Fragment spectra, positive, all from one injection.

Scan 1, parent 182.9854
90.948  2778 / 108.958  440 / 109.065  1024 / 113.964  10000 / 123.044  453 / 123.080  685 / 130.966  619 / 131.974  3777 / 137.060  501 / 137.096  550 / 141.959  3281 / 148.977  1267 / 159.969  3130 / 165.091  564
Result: Probably not a sample metabolite as such: iron adduct ion, FeC5H7N2O2+. This scan alone may not settle the call. Retention 1.2 min.

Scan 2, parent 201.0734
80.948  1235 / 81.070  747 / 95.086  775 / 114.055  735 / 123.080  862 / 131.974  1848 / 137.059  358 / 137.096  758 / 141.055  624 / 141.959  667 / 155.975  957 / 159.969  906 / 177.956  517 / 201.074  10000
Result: Best ion formula, uncertain: C7H14NaO5+. This scan alone may not settle the call. Retention 1.2 min.

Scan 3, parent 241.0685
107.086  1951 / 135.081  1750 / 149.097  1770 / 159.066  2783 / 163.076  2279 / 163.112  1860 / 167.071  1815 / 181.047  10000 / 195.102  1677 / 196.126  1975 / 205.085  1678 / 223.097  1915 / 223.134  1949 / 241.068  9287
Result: Composition C9H14NaO6+; not identified further. This scan alone may not settle the call. Retention 1.2 min.

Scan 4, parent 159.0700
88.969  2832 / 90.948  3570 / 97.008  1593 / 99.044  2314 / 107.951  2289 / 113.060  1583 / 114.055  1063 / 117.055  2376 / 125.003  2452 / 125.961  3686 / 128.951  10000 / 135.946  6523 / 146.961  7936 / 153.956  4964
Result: Likely inorganic or metal-containing ion. This scan alone may not settle the call. Retention 1.3 min.

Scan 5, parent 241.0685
93.070  1760 C7H9+ (C2H5NaO6 lost) / 95.086  934 C7H11+ (C2H3NaO6 lost) / 121.102  986 / 135.081  2135 / 159.066  2566 C7H11O4+ (C2H3NaO2 lost) / 163.076  1641 / 163.112  893 / 177.091  1758 / 181.047  10000 C7H10NaO4+ (C2H4O2 lost) / 181.086  2285 / 195.102  1742 / 196.126  1584 / 223.133  1395 / 241.068  7769 C9H14NaO6+ (precursor)
Result: Tentatively triacetin, CC(=O)OCC(COC(C)=O)OC(C)=O or a related isomer (C9H14O6, [M+Na]+). Retention 1.3 min.

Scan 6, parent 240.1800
84.960  200 / 89.060  4917 C4H9O2+ (C6H17NO3 lost) / 107.070  832 C4H11O3+ (C6H15NO2 lost) / 133.086  3054 / 151.097  710 C6H15O4+ (C4H11NO lost) / 177.112  573 / 195.123  10000 C8H19O5+ (C2H7N lost) / 240.177  304
Result: Likely 3,6,9,12-Tetraoxatetradecan-1-ol, CCOCCOCCOCCOCCO (C10H22O5, [M+NH4]+). Likely class: Organooxygen compounds. Retention 1.4 min.
Ranked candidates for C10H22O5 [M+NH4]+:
0.73 3,6,9,12-Tetraoxatetradecan-1-ol, CCOCCOCCOCCOCCO
0.27 none of these

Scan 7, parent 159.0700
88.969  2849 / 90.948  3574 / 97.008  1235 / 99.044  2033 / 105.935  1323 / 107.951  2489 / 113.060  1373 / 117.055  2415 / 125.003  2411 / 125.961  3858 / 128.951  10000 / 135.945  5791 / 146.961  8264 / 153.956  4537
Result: Likely inorganic or metal-containing ion. This scan alone may not settle the call. Retention 1.4 min.

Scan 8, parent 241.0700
89.060  3433 C4H9O2+ (C5H5NaO4 lost) / 107.086  958 / 121.065  1862 C8H9O+ (CH5NaO5 lost) / 121.102  1100 / 135.081  2167 / 149.096  979 / 159.066  3052 C7H11O4+ (C2H3NaO2 lost) / 163.075  1534 / 181.048  10000 C7H10NaO4+ (C2H4O2 lost) / 181.086  2705 / 196.127  5483 / 223.096  980 / 223.133  1072 / 241.068  8564 C9H14NaO6+ (precursor)
Result: Likely formula C9H14O6 ([M+Na]+, ion C9H14NaO6+). Retention 1.4 min.

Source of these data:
Source given for the study: environmental samples
Acquired on: Q Exactive
Setting: coral reef, Moorea
Material: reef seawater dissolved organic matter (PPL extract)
Extract: solid-phase extraction (PPL)
Study: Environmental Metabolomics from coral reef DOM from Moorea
